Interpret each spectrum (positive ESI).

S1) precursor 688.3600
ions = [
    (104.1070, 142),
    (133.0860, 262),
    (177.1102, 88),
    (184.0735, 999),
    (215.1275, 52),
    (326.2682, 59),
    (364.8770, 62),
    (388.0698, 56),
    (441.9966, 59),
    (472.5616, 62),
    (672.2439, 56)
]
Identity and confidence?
By mass alone: 133.0860 C6H13O3+, 104.1070 C5H14NO+. Often a marker: 133.0860 (polyethylene glycol unit); isomers are possible. RT = 498 s

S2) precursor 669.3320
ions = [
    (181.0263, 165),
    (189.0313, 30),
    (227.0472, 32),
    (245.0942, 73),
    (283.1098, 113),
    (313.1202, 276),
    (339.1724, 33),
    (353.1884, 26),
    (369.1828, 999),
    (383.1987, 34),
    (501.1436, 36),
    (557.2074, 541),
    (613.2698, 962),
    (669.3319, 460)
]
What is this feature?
Ranked ion formulas (unconfirmed): C41H46N2NaO5+ (score 0.13, explains 100%). Losses from the precursor: C4H8 to 613.2698. RT = 500 s

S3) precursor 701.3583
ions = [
    (101.0597, 13),
    (189.0314, 145, "C7H10O4P+"),
    (241.0629, 214, "C11H14O4P+"),
    (245.0940, 379, "C11H18O4P+"),
    (297.1255, 16),
    (301.1567, 32),
    (313.1569, 11),
    (315.1361, 14),
    (345.1464, 21),
    (371.1984, 20),
    (401.2090, 999, "C20H34O6P+"),
    (701.3588, 16, "C35H59O10P2+ precursor")
]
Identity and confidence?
Ion formula probably C35H59O10P2+. RT = 504 s

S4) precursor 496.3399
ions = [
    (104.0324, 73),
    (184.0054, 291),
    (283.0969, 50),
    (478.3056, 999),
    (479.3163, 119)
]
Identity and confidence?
Ion formula probably C24H51NO7P+. A better scan would help confirm this. RT = 522 s

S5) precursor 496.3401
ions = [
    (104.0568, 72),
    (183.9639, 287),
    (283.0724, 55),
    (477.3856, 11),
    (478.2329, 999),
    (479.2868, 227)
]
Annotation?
Ion formula probably C24H51NO7P+. Much of the strong signal is not assigned to this ion. RT = 538 s

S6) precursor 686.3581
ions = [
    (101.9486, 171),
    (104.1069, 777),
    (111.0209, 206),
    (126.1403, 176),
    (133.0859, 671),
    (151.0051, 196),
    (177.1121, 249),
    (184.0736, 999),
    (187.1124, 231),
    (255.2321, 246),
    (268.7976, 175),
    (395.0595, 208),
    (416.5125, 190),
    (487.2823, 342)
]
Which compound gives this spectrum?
By mass alone: 133.0859 C6H13O3+, 104.1069 C5H14NO+. Often a marker: 133.0859 (polyethylene glycol unit), 104.1069 (choline); isomers are possible. RT = 541 s

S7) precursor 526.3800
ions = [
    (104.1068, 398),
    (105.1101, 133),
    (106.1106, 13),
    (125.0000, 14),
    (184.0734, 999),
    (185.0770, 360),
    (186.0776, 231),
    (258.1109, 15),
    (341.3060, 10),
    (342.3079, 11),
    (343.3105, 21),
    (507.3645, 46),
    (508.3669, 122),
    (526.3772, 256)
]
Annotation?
Ion formula probably C26H55NO7P+. What was isolated is the M+2 isotope of that ion. RT = 545 s

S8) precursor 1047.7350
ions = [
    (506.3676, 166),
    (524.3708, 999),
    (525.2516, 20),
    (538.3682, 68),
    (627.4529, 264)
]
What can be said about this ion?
Ion formula C52H109N2O14P2+; adduct and structure open. Another ion of the same compound would help confirm this. Much of the strong signal is not assigned to this ion. RT = 546 s

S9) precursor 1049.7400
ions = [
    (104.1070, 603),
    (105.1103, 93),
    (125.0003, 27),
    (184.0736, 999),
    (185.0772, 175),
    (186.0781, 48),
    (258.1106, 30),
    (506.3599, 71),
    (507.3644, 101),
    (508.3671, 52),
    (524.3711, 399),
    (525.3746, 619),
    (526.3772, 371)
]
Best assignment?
Ion formula C52H109N2O14P2+; adduct and structure open. What was isolated is the M+2 isotope of that ion. RT = 552 s

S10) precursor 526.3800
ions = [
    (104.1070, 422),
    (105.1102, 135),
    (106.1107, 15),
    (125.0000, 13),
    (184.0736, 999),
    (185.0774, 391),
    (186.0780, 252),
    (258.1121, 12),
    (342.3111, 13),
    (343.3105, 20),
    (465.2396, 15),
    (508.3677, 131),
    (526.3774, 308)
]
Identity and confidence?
Ion formula probably C26H55NO7P+. What was isolated is the M+2 isotope of that ion. RT = 555 s

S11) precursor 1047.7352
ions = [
    (104.1069, 523, "C5H14NO+"),
    (124.9997, 22),
    (184.0735, 968, "C5H15NO4P+"),
    (258.1108, 30),
    (341.3046, 27),
    (447.2854, 10),
    (506.3607, 192, "C26H53NO6P+"),
    (524.3710, 999),
    (538.3867, 12)
]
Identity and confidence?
Ion formula C52H109N2O14P2+; adduct and structure open. Class: Glycerophospholipids. RT = 556 s

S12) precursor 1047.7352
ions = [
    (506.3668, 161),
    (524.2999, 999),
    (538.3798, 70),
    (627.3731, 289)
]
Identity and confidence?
Ion formula probably C52H109N2O14P2+. Much of the strong signal is not assigned to this ion. RT = 557 s

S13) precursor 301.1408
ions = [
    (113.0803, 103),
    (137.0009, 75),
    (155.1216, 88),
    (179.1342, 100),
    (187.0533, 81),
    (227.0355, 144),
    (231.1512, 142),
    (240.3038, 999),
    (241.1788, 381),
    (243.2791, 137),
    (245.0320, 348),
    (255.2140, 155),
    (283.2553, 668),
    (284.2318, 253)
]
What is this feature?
Ion formula C16H22NaO4+; adduct and structure open. Another ion of the same compound would help confirm this. Much of the strong signal is not assigned to this ion. RT = 577 s

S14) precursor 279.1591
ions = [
    (95.0852, 57, "C7H11+"),
    (97.8756, 14),
    (98.8535, 11),
    (109.1010, 48, "C8H13+"),
    (121.1016, 15),
    (123.1167, 36),
    (137.1323, 27),
    (149.0235, 999, "C8H5O3+"),
    (149.1343, 15),
    (229.2201, 12),
    (243.2062, 13),
    (261.2209, 45),
    (268.0490, 13)
]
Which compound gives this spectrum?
[M+H]+ of C16H22O4; a weak lead is Dibutyl phthalate, CCCCOC(=O)c1ccccc1C(=O)OCCCC or something close to it. Class: Benzene and substituted derivatives. RT = 579 s.
Possible structures for C16H22O4 [M+H]+ (probability): Dibutyl phthalate, CCCCOC(=O)c1ccccc1C(=O)OCCCC (0.51); Diisobutyl phthalate, CC(C)COC(=O)c1ccccc1C(=O)OCC(C)C (0.07); MEHP, CCCCC(CC)COC(=O)c1ccccc1C(=O)O (0.05); none of these (0.37)

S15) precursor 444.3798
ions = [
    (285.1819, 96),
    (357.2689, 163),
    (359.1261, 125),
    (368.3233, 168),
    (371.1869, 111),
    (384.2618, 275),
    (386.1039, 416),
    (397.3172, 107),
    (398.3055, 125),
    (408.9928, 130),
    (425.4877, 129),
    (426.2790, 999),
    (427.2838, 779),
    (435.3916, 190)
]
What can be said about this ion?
Likely siloxane background ion. A better scan would help confirm this. RT = 581 s

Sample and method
Mass spectrometer: LTQ Velos ETD
Study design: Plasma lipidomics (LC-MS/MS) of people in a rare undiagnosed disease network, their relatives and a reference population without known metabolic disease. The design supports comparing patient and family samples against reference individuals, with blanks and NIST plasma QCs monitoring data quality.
Run type: pooled QC
Method: LC-MS/MS lipidomics positive mode
Dataset: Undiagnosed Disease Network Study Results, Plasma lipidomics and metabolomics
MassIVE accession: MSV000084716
